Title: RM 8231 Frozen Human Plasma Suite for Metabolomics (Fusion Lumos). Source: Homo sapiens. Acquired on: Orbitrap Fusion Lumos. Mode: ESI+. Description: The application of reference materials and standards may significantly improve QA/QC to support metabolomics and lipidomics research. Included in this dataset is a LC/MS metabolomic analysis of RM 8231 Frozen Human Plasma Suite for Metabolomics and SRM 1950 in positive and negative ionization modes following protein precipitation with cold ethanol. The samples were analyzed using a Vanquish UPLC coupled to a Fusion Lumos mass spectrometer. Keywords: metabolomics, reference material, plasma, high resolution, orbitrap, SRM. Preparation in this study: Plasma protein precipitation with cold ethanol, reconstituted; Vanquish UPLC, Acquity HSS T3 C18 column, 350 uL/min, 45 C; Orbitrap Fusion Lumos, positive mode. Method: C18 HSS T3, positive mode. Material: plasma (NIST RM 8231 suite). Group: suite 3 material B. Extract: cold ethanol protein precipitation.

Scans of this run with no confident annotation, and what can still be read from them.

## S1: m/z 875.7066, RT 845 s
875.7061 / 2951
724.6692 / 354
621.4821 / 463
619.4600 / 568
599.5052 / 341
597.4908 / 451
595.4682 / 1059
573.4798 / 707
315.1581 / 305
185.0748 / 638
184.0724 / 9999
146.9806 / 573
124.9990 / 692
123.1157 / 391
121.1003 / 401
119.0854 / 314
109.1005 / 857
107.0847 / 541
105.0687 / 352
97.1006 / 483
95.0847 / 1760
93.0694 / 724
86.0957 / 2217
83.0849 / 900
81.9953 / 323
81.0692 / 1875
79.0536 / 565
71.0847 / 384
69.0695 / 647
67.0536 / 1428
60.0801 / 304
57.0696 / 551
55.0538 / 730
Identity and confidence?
By mass alone: 109.1005 C8H13+, 107.0847 C8H11+, 95.0847 C7H11+, 93.0694 C7H9+, 86.0957 C5H12N+, 83.0849 C6H11+, 81.0692 C6H9+, 79.0536 C6H7+, 69.0695 C5H9+, 67.0536 C5H7+, 57.0696 C4H9+, 55.0538 C4H7+. No formula scored well. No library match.

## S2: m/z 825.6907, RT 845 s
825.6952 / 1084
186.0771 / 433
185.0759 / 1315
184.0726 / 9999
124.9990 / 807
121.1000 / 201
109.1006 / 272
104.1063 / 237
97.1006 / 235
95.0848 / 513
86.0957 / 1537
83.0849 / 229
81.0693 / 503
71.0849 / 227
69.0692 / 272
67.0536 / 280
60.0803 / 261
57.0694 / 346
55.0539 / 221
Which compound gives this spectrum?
By mass alone: 95.0848 C7H11+, 86.0957 C5H12N+, 81.0693 C6H9+. No formula scored well. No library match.

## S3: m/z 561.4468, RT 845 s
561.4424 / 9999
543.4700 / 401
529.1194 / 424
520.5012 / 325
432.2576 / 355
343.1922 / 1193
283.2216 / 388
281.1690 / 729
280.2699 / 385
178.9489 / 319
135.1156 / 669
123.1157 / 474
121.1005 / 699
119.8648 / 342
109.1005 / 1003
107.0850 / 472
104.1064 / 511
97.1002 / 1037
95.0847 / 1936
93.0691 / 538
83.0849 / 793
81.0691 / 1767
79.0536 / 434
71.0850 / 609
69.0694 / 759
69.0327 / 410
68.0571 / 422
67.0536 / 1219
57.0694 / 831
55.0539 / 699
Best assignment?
By mass alone: 135.1156 C10H15+, 123.1157 C9H15+, 121.1005 C9H13+, 109.1005 C8H13+, 107.0850 C8H11+, 104.1064 C5H14NO+, 97.1002 C7H13+, 95.0847 C7H11+, 93.0691 C7H9+, 83.0849 C6H11+, 81.0691 C6H9+, 79.0536 C6H7+, 71.0850 C5H11+, 69.0694 C5H9+, 69.0327 C4H5O+, 67.0536 C5H7+, 57.0694 C4H9+, 55.0539 C4H7+. Commonly read as 104.1064 (choline), though other structures fit. Formula candidates: C30H61N2O7+ 0.10. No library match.

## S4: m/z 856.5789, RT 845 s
797.5049 / 532 = C45H75NaO8P+ (C3H9N lost)
673.5137 / 3549
651.5330 / 441
313.2721 / 366
184.0725 / 3686
146.9809 / 9999 = C2H5NaO4P+
131.0846 / 413 = C10H11+
129.0691 / 206
124.9990 / 459
119.0848 / 279
117.0691 / 339
109.1004 / 460 = C8H13+
105.0691 / 352
95.0849 / 739 = C7H11+
93.0693 / 448 = C7H9+
91.0535 / 748 = C7H7+
86.0958 / 5859 = C5H12N+
85.1004 / 388
83.0849 / 281
81.0693 / 612 = C6H9+
79.0537 / 521 = C6H7+
71.0850 / 560 = C5H11+
71.0724 / 846
69.0694 / 291
67.0538 / 652 = C5H7+
57.0695 / 854 = C4H9+
56.0492 / 314
55.0539 / 269
Identity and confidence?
Probably PC 40:6, C48H84NO8P, as [M+Na]+.

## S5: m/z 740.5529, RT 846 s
740.5626 / 698
681.4801 / 4282 = C37H71NaO7P+ (C3H9N lost)
557.4878 / 1359
535.5068 / 2435 = C38H65N+•
303.8380 / 360
286.7545 / 321
191.2204 / 353
184.0722 / 4802
146.9808 / 9999 = C2H5NaO4P+
124.9985 / 494
104.1062 / 1576 = C5H14NO+
99.1161 / 493 = C7H15+
97.1005 / 517 = C7H13+
86.0957 / 9052 = C5H12N+
85.1004 / 4511 = C6H13+
83.0849 / 644 = C6H11+
82.9820 / 278
81.0693 / 511 = C6H9+
71.0849 / 7377 = C5H11+
71.0723 / 1338
69.0697 / 766 = C5H9+
60.0802 / 438 = C3H10N+
57.0694 / 9232 = C4H9+
57.0330 / 2795 = C3H5O+
56.0491 / 392
Which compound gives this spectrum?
Probably PC O-32:1, C40H80NO7P, as [M+Na]+.

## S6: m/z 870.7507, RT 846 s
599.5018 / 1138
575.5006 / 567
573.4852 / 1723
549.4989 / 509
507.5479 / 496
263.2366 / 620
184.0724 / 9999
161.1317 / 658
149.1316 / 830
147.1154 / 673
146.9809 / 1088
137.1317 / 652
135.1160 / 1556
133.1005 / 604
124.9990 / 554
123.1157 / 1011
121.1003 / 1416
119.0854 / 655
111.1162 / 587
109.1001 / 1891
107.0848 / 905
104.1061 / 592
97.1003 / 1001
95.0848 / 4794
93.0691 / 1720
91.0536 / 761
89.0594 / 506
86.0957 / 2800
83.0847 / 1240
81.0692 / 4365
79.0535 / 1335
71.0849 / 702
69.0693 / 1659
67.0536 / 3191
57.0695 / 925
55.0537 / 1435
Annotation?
By mass alone: 161.1317 C12H17+, 149.1316 C11H17+, 147.1154 C11H15+, 137.1317 C10H17+, 135.1160 C10H15+, 133.1005 C10H13+, 123.1157 C9H15+, 121.1003 C9H13+, 111.1162 C8H15+, 109.1001 C8H13+, 107.0848 C8H11+, 104.1061 C5H14NO+, 97.1003 C7H13+, 95.0848 C7H11+, 93.0691 C7H9+, 91.0536 C7H7+, 89.0594 C4H9O2+, 86.0957 C5H12N+, 83.0847 C6H11+, 81.0692 C6H9+, 79.0535 C6H7+, 71.0849 C5H11+, 69.0693 C5H9+, 67.0536 C5H7+, 57.0695 C4H9+, 55.0537 C4H7+. No formula scored well. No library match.

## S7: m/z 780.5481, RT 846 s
780.5423 / 417 = precursor
721.4623 / 831
597.4859 / 1289 = C42H63NO+•
575.5049 / 515
185.0771 / 363
184.0725 / 9999 = C5H15NO4P+
162.9548 / 2379
146.9809 / 5361
124.9991 / 831 = C2H6O4P+
121.1005 / 244
109.1003 / 384
104.1062 / 476 = C5H14NO+
95.0848 / 831 = C7H11+
93.0693 / 212
86.0957 / 6650 = C5H12N+
85.1004 / 489 = C6H13+
83.0849 / 374
81.0691 / 950 = C6H9+
71.0849 / 769 = C5H11+
71.0724 / 980
69.0693 / 361
67.0536 / 624 = C5H7+
60.0804 / 387
57.0693 / 657 = C4H9+
56.0491 / 294
55.0539 / 346
What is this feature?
Tentatively the lipid PC 36:5 (C44H78NO8P, [M+H]+).

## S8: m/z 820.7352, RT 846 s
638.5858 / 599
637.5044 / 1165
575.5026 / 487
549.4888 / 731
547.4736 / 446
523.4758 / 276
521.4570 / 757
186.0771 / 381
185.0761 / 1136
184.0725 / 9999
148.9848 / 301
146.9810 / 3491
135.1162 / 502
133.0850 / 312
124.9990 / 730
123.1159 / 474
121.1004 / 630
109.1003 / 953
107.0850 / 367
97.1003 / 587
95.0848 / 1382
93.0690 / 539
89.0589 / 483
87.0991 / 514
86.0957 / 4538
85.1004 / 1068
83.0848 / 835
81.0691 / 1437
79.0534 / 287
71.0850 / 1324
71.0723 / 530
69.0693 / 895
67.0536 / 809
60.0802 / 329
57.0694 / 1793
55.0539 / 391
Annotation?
By mass alone: 135.1162 C10H15+, 121.1004 C9H13+, 109.1003 C8H13+, 97.1003 C7H13+, 95.0848 C7H11+, 93.0690 C7H9+, 86.0957 C5H12N+, 85.1004 C6H13+, 83.0848 C6H11+, 81.0691 C6H9+, 71.0850 C5H11+, 69.0693 C5H9+, 67.0536 C5H7+, 57.0694 C4H9+. No formula scored well. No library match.
